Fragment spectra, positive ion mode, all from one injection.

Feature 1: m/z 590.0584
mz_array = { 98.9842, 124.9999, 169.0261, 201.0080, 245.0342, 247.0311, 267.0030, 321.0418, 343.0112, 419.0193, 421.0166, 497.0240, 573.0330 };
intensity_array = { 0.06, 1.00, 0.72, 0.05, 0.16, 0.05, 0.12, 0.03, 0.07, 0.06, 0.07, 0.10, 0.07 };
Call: Tentative composition C16H36Cl4NO9P2+. Class: Organic phosphoric acids and derivatives. What was isolated is the M+2 isotope of that ion. (p = 0.69). tR 582 s.

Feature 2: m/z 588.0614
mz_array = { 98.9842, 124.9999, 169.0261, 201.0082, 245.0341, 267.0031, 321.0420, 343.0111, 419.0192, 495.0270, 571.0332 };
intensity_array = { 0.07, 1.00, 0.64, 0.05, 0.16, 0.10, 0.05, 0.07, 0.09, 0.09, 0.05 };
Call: Tentative composition C16H36Cl4NO9P2+. (p = 0.74). tR 582 s.
Candidates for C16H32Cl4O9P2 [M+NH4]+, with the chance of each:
  CC(Cl)COP(=O)(OCCOCCOP(=O)(OCC(C)Cl)OCC(C)Cl)OCC(C)Cl 18%
  CC(CCl)OP(=O)(OCCOCCOP(=O)(OC(C)CCl)OC(C)CCl)OC(C)CCl 13%
  something else 69%

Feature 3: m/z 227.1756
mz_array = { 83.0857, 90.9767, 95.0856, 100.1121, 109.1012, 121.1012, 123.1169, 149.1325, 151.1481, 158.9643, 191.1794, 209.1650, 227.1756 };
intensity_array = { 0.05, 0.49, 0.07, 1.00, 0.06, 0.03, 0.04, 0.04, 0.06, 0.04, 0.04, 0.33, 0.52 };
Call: Ion C12H23N2O2+, likely [M+H]+ of C12H22N2O2; structure open. This scan alone may not settle the call. (p = 0.77). tR 588 s.
Fragment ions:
  83.0857 = C6H11+
  95.0856 = C7H11+
  100.1121 = C6H14N+
  109.1012 = C8H13+
  151.1481 = C11H19+ (CH4N2O2 lost)
  209.1650 = C12H21N2O+ (H2O lost)
  227.1756 = C12H23N2O2+ precursor
Candidates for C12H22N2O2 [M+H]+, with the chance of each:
  1,8-diazacyclotetradecane-2,7-dione, O=C1CCCCC(=O)NCCCCCCN1 16%
  something else 84%

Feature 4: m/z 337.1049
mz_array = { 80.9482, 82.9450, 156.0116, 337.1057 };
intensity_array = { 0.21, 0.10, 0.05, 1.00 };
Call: Tentative composition C18H18NaO5+. This scan alone may not settle the call. tR 601 s.

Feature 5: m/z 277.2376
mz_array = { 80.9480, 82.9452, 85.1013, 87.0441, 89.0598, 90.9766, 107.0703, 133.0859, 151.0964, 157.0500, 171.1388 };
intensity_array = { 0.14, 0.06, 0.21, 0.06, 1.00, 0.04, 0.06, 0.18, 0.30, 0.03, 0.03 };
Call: [M+H]+ of C15H32O4, probably 2-[2-(2-nonoxyethoxy)ethoxy]ethanol, CCCCCCCCCOCCOCCOCCO. (p = 0.73). tR 606 s.
Fragment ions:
  85.1013 = C6H13+ (*CCCCCC)
  87.0441 = C4H7O2+
  107.0703 = C4H11O3+ (*OCCOCCO)
  151.0964 = C6H15O4+ (*OCCOCCOCCO)
Candidates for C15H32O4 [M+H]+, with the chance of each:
  2-[2-(2-nonoxyethoxy)ethoxy]ethanol, CCCCCCCCCOCCOCCOCCO 73%
  2-[2-[2-(2-methyloctoxy)ethoxy]ethoxy]ethanol, CCCCCCC(C)COCCOCCOCCO 3%
  something else 24%

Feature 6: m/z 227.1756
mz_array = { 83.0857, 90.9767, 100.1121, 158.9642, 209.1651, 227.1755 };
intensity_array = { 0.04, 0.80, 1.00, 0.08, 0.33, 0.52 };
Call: Tentatively 1,8-diazacyclotetradecane-2,7-dione, O=C1CCCCC(=O)NCCCCCCN1 (C12H22N2O2, [M+H]+). (p = 0.65). tR 615 s.
Fragment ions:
  83.0857 = C6H11+
  100.1121 = C6H14N+
  209.1651 = C12H21N2O+ (H2O lost)
  227.1755 = C12H23N2O2+ precursor
Candidates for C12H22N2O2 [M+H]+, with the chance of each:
  1,8-diazacyclotetradecane-2,7-dione, O=C1CCCCC(=O)NCCCCCCN1 65%
  something else 35%

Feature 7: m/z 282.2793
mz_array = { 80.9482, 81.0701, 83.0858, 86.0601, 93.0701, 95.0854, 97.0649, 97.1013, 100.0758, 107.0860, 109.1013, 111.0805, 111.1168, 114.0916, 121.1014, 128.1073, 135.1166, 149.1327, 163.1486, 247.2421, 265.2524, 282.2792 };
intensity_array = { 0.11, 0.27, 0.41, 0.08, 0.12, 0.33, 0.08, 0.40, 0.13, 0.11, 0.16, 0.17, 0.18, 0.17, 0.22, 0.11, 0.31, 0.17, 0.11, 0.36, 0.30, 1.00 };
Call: Tentatively the lipid FA 18:1 amide (C18H35NO, [M+H]+). (p = 0.63). tR 620 s.
Fragment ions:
  81.0701 = C6H9+
  83.0858 = C6H11+
  86.0601 = C4H8NO+
  93.0701 = C7H9+
  95.0854 = C7H11+
  97.0649 = C6H9O+
  97.1013 = C7H13+
  100.0758 = C5H10NO+
  107.0860 = C8H11+
  109.1013 = C8H13+
  111.0805 = C7H11O+
  111.1168 = C8H15+
  114.0916 = C6H12NO+
  121.1014 = C9H13+
  128.1073 = C7H14NO+
  135.1166 = C10H15+
  149.1327 = C11H17+
  247.2421 = C18H31+ (H2O + NH3 lost)
  265.2524 = C18H33O+ (NH3 lost)
  282.2792 = C18H36NO+ precursor

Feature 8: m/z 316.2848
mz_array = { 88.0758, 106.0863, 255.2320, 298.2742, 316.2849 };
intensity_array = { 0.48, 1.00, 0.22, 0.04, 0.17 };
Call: Tentatively N,N-bis(2-hydroxyethyl)tetradecanamide, CCCCCCCCCCCCCC(=O)N(CCO)CCO or a related isomer (C18H37NO3, [M+H]+). (p = 0.55). tR 626 s.
Fragment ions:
  88.0758 = C4H10NO+
  106.0863 = C4H12NO2+
  255.2320 = C16H31O2+ (C2H7NO lost)
  316.2849 = C18H38NO3+ precursor
Candidates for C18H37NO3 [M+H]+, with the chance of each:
  N,N-bis(2-hydroxyethyl)tetradecanamide, CCCCCCCCCCCCCC(=O)N(CCO)CCO 55%
  something else 45%

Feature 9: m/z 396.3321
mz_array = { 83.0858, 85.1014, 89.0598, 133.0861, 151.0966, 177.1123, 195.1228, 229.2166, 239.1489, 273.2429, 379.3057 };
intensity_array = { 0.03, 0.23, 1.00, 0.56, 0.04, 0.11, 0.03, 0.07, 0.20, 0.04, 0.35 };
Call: Tentatively 2-[2-[2-[2-(2-decoxyethoxy)ethoxy]ethoxy]ethoxy]ethanol, CCCCCCCCCCOCCOCCOCCOCCOCCO or a related isomer (C20H42O6, [M+NH4]+). (p = 0.51). tR 626 s.
Fragment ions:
  85.1014 = C6H13+
  89.0598 = C4H9O2+
  133.0861 = C6H13O3+
  177.1123 = C8H17O4+
  239.1489 = C10H23O6+
  379.3057 = C20H43O6+ (NH3 lost)
Candidates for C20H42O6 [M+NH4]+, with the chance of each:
  2-[2-[2-[2-(2-decoxyethoxy)ethoxy]ethoxy]ethoxy]ethanol, CCCCCCCCCCOCCOCCOCCOCCOCCO 51%
  CCCCC(C)CCCCOCCOCCOCCOCCOCCO 6%
  CCCCCCC(C)CCOCCOCCOCCOCCOCCO 5%
  CC(C)CCCCCCCOCCOCCOCCOCCOCCO 4%
  CCCCCC(C)CCCOCCOCCOCCOCCOCCO 4%
  something else 30%

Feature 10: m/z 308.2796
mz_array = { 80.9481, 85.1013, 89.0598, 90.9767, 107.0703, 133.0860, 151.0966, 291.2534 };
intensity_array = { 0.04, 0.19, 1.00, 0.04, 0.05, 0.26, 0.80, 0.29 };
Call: Tentatively 2-[2-(2-decoxyethoxy)ethoxy]ethanol, CCCCCCCCCCOCCOCCOCCO or a related isomer (C16H34O4, [M+NH4]+). (p = 0.56). tR 627 s.
Fragment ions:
  85.1013 = C6H13+
  107.0703 = C4H11O3+
  151.0966 = C6H15O4+
  291.2534 = C16H35O4+ (NH3 lost)
Candidates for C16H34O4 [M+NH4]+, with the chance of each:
  2-[2-(2-decoxyethoxy)ethoxy]ethanol, CCCCCCCCCCOCCOCCOCCO 56%
  2-[2-[2-(8-methylnonoxy)ethoxy]ethoxy]ethanol, CC(C)CCCCCCCOCCOCCOCCO 11%
  something else 33%

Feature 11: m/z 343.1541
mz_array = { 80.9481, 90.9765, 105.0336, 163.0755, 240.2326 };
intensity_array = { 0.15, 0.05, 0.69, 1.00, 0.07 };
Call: Tentatively Di(propylene glycol) dibenzoate, CC(COCC(C)OC(=O)c1ccccc1)OC(=O)c1ccccc1 (C20H22O5, [M+H]+). (p = 0.59). tR 630 s.
Fragment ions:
  105.0336 = C7H5O+
  163.0755 = C10H11O2+
Candidates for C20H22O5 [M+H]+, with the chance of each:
  Di(propylene glycol) dibenzoate, CC(COCC(C)OC(=O)c1ccccc1)OC(=O)c1ccccc1 59%
  2-(2-benzoyloxypropoxy)propyl benzoate, CC(COC(=O)c1ccccc1)OCC(C)OC(=O)c1ccccc1 11%
  3-(3-benzoyloxypropoxy)propyl benzoate, O=C(OCCCOCCCOC(=O)c1ccccc1)c1ccccc1 10%
  2-(1-benzoyloxypropan-2-yloxy)propyl benzoate, CC(COC(=O)c1ccccc1)OC(C)COC(=O)c1ccccc1 9%
  something else 11%

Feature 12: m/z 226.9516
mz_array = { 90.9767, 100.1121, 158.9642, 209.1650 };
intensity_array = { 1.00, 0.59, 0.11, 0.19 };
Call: Reads as salt cluster ion (C3H3O6Na4+). This scan alone may not settle the call. (p = 0.95). tR 637 s.

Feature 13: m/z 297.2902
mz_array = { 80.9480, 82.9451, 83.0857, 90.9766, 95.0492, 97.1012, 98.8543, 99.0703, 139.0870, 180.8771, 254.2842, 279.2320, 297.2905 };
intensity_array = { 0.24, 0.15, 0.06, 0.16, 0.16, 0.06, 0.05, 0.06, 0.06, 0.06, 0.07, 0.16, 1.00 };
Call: The ion is C18H37N2O+. This ion alone may not settle the call. tR 641 s.

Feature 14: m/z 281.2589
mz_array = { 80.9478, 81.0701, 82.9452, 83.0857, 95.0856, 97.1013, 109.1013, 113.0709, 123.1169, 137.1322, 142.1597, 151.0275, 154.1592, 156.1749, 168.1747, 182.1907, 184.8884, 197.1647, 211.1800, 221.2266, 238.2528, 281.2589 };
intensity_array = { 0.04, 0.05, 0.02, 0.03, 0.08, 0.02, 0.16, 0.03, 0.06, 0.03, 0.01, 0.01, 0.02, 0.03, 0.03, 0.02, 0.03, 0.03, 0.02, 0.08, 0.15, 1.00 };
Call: Ion C17H33N2O+, likely [M+H]+ of C17H32N2O; structure open. (p = 0.86). tR 643 s.
Fragment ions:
  81.0701 = C6H9+
  83.0857 = C6H11+
  95.0856 = C7H11+
  97.1013 = C7H13+
  109.1013 = C8H13+
  113.0709 = C5H9N2O+
  123.1169 = C9H15+
  137.1322 = C10H17+
  142.1597 = C9H20N+
  154.1592 = C10H20N+
  156.1749 = C10H22N+
  168.1747 = C11H22N+
  182.1907 = C12H24N+ (C5H9NO lost)
  197.1647 = C11H21N2O+ (C6H12 lost)
  211.1800 = C12H23N2O+ (C5H10 lost)
  221.2266 = C16H29+ (CH4N2O lost)
  238.2528 = C16H32N+ (HNCO lost)
  281.2589 = C17H33N2O+ precursor

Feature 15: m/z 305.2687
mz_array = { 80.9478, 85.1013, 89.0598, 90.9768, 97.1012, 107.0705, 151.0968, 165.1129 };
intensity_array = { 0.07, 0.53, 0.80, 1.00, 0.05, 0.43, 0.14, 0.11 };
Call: The ion is C17H37O4+. Class: Organooxygen compounds. (p = 1.00). tR 643 s.
Fragment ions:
  85.1013 = C6H13+
  97.1012 = C7H13+
  107.0705 = C4H11O3+
  151.0968 = C6H15O4+
  165.1129 = C7H17O4+

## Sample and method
Instrument: Q Exactive
Run type: blank
Dataset: Moorea2021 Diel PearlJam Recharge
